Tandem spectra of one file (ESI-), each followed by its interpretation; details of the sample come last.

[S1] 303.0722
188.064 / 5%; 187.061 / 100% <C8H11O5->; 143.071 / 3%; 133.014 / 6% <C4H5O5->; 127.040 / 25% <C6H7O3->; 125.061 / 7% <C7H9O2->; 115.004 / 9% <C4H3O4->; 113.061 / 8% <C6H9O2->; 99.045 / 6% <C5H7O2->; 71.050 / 3%; 71.014 / 12% <C3H3O2->; 59.014 / 8% <C2H3O2->
Assignment: Best ion formula, uncertain: C12H15O9-. Estimated probability 0.79. CE 27.5.

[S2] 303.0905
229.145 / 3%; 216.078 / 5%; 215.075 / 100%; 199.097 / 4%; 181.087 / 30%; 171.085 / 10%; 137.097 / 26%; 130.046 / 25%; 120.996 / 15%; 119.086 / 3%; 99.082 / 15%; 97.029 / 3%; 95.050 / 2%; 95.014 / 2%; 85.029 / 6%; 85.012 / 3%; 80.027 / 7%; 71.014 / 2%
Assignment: By mass alone: 137.097 C9H13O-, 99.082 C6H11O-, 85.029 C4H5O2-. Formula: undetermined. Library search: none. CE 27.5.

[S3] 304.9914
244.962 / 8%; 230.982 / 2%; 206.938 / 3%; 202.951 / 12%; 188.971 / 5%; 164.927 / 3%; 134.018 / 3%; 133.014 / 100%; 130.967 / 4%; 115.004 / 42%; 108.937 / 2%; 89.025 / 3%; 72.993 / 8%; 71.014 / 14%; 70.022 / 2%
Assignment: By mass alone: 115.004 C4H3O4-, 72.993 C2HO3-, 71.014 C3H3O2-. Formula: undetermined. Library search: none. CE 27.5.

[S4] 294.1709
294.171 / 100% <precursor>; 276.160 / 19%; 250.181 / 2%; 233.173 / 4%; 232.170 / 45%; 209.137 / 2%; 208.134 / 30% <C12H18NO2- (loss of C4H6O2)>; 206.154 / 2%; 191.127 / 1%; 190.124 / 26% <C12H16NO->; 164.144 / 19% <C11H18N->; 162.129 / 7% <C11H16N->; 146.097 / 1%; 134.098 / 1%; 133.015 / 3%; 85.066 / 2% <C5H9O->; 71.014 / 1%; 59.014 / 6% <C2H3O2->
Assignment: C16H24NO4-; most likely C16H25NO4 as [M-H]-. No structure assigned. Estimated probability 0.99. CE 27.5.

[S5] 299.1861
299.186 / 100% <precursor>; 284.032 / 21%; 281.176 / 2% <C16H25O4- (loss of H2O)>; 263.165 / 4%; 201.113 / 10% <C10H17O4- (loss of C6H10O)>; 183.102 / 20% <C10H15O3->; 155.108 / 6% <C9H15O2->; 149.097 / 4% <C10H13O->; 143.071 / 15% <C7H11O3->; 139.113 / 4% <C9H15O->; 137.097 / 4% <C9H13O->; 99.081 / 4% <C6H11O->; 97.066 / 11% <C6H9O->; 95.050 / 2% <C6H7O->; 85.029 / 7% <C4H5O2->; 71.014 / 2% <C3H3O2->; 59.014 / 3% <C2H3O2->; 57.035 / 2% <C3H5O->
Assignment: Ion formula C16H27O5-; adduct and structure open. Likely class: Fatty Acyls. Estimated probability 1.00. CE 27.5.

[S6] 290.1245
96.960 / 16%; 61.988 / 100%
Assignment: Best ion formula, uncertain: C12H20NO7-. Estimated probability 0.87. CE 27.5.

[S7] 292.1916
264.205 / 2%; 236.105 / 10%; 221.155 / 11% <C14H21O2- (loss of C3H5NO)>; 220.145 / 6%; 200.129 / 5% <C10H18NO3- (loss of C7H8)>; 157.143 / 3%; 156.139 / 100% <C9H18NO- (*NC(=O)CCCCCCCC)>; 71.014 / 3%; 59.014 / 8% <C2H3O2->
Assignment: Likely Nonivamide, CCCCCCCCC(=O)NCc1ccc(O)c(OC)c1 (C17H27NO3, [M-H]-). Estimated probability 0.74. CE 27.5.
Ranked candidates for C17H27NO3 [M-H]-: Nonivamide, CCCCCCCCC(=O)NCc1ccc(O)c(OC)c1: 0.74 | Nordihydrocapsaicin, COc1cc(CNC(=O)CCCCCC(C)C)ccc1O: 0.16 | not listed: 0.10

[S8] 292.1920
236.105 / 5%; 221.155 / 7% <C14H21O2- (loss of C3H5NO)>; 220.147 / 4%; 200.129 / 6% <C10H18NO3- (loss of C7H8)>; 157.143 / 4%; 156.139 / 100% <C9H18NO- (*NC(=O)CCCCCCCC)>; 59.014 / 5% <C2H3O2->
Assignment: Likely Nonivamide, CCCCCCCCC(=O)NCc1ccc(O)c(OC)c1 (C17H27NO3, [M-H]-). Likely class: Phenols. Estimated probability 0.74. CE 27.5.
Ranked candidates for C17H27NO3 [M-H]-: Nonivamide, CCCCCCCCC(=O)NCc1ccc(O)c(OC)c1: 0.74 | Nordihydrocapsaicin, COc1cc(CNC(=O)CCCCCC(C)C)ccc1O: 0.16 | not listed: 0.10

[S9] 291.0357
211.061 / 3%; 145.014 / 8% <C5H5O5->; 142.999 / 4%; 133.014 / 7% <C4H5O5->; 117.019 / 100% <C4H5O4->; 115.004 / 4%; 113.024 / 3%; 112.986 / 8%; 110.985 / 19%; 101.024 / 9% <C4H5O3->; 99.009 / 8% <C4H3O3->; 89.025 / 5% <C3H5O3->; 85.029 / 4%; 78.959 / 19%; 73.029 / 49% <C3H5O2->; 71.014 / 13% <C3H3O2->; 68.996 / 6%; 59.014 / 11% <C2H3O2->
Assignment: C10H11O10-; most likely C10H12O10 as [M-H]-. No structure assigned. Likely class: Carboxylic acids and derivatives. Estimated probability 0.89. CE 27.5.

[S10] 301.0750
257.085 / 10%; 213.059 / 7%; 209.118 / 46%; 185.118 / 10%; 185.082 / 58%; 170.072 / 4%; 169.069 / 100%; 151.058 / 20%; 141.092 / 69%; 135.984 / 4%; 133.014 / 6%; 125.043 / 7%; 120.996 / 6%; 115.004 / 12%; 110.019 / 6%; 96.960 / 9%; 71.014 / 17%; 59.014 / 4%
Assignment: By mass alone: 141.092 C8H13O2-, 115.004 C4H3O4-, 71.014 C3H3O2-. Formula: undetermined. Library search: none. CE 27.5.

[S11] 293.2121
293.212 / 100% <precursor>; 275.201 / 4%; 249.222 / 1%; 236.105 / 1%; 225.150 / 1% <C13H21O3- (loss of C5H8)>; 221.155 / 3% <C14H21O2- (loss of C4H8O)>; 220.147 / 1% <C14H20O2-•>; 193.160 / 1% <C13H21O->; 191.144 / 1% <C13H19O->; 181.160 / 1% <C12H21O->; 171.102 / 2% <C9H15O3->; 149.097 / 1% <C10H13O->; 133.029 / 1% <C8H5O2->; 121.102 / 1% <C9H13->; 112.986 / 1%; 81.034 / 1% <C5H5O->; 61.988 / 1%; 59.014 / 1% <C2H3O2->
Assignment: Ion formula C18H29O3-; adduct and structure open. Likely class: Fatty Acyls. Estimated probability 1.00. CE 27.5.

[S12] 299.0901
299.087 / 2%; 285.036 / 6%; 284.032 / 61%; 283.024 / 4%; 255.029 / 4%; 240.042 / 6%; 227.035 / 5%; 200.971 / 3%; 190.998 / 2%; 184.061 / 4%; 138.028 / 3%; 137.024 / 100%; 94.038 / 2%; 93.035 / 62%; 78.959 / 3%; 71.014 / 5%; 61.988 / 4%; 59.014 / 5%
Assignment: By mass alone: 137.024 C7H5O3-, 93.035 C6H5O-. Formula: undetermined. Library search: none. CE 27.5.

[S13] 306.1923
179.035 / 69%; 161.025 / 5%; 135.045 / 67% <C8H7O2->; 134.038 / 3%; 133.030 / 5% <C8H5O2->; 120.997 / 4%; 101.061 / 25% <C5H9O2->; 101.025 / 3%; 99.045 / 2%; 97.066 / 2%; 89.024 / 4%; 85.030 / 6% <C4H5O2->; 73.030 / 5% <C3H5O2->; 71.014 / 8% <C3H3O2->; 59.014 / 100% <C2H3O2->
Assignment: C14H28NO6-; most likely C14H29NO6 as [M-H]-. No structure assigned. Estimated probability 0.76. CE 27.5.

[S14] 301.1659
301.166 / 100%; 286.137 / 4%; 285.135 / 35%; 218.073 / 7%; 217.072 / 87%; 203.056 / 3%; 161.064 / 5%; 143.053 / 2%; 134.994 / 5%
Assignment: Tentative formulas, best first: C15H25O6- (score 0.87, explains 63%). If right, neutral C15H26O6, [M-H]-. Under C15H25O6-: fragments: 285.135 C14H21O6-, 217.072 C9H13O6-, 134.994 C3H3O6-. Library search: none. CE 27.5.

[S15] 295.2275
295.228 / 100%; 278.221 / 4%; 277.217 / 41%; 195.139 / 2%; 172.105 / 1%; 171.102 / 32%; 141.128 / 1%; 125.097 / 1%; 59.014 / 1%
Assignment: Ion formula C18H31O3-; adduct and structure open. CE 27.5.

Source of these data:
Study organism: Solanum nigrum
Mass spectrometer: Q Exactive
Title: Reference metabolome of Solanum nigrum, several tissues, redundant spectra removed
